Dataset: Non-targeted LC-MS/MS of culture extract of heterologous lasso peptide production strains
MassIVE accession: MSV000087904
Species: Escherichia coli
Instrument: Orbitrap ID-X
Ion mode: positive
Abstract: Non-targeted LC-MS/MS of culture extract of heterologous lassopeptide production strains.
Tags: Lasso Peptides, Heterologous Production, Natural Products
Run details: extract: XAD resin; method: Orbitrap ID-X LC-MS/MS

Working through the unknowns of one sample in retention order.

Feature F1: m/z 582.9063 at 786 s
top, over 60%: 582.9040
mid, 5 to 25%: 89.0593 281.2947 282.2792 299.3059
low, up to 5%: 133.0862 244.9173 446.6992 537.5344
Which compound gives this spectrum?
Low-mass fragments fit 89.0593 C4H9O2+. No confident formula. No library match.

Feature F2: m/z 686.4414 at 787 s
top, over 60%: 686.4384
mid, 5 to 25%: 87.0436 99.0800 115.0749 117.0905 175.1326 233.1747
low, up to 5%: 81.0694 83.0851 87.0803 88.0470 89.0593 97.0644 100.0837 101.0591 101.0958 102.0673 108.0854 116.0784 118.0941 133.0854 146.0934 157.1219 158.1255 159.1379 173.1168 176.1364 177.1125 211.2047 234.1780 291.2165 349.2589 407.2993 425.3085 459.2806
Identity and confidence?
Low-mass fragments fit 89.0593 C4H9O2+, 87.0436 C4H7O2+, 83.0851 C6H11+, 81.0694 C6H9+. Candidate ion formulas, none certain: C35H64N3O8S+, score 0.27. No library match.

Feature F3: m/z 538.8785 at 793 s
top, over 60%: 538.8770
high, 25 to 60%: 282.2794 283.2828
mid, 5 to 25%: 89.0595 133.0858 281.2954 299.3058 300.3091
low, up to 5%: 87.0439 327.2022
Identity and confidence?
Low-mass fragments fit 89.0595 C4H9O2+. No confident formula. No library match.

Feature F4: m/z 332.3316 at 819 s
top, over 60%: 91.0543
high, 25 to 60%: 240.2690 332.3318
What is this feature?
Benzyl-dimethyl-tetradecylammonium, CCCCCCCCCCCCCC[N+](C)(C)Cc1ccccc1 or a close isomer (C23H42N, [M]+).
Peaks:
m/z 91.0543 C7H7+
m/z 240.2690 C16H34N+ loss of C7H8
m/z 332.3318 C23H42N+ precursor
Candidates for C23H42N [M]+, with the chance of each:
Benzyl-dimethyl-tetradecylammonium, CCCCCCCCCCCCCC[N+](C)(C)Cc1ccccc1: 97%
something else: 3%

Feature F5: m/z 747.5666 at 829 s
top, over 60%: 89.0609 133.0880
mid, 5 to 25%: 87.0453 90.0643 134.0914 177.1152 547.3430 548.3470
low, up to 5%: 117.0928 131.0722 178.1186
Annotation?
Best ion formula, uncertain: C37H80NO13+. The selected precursor is its M+1 isotope peak.
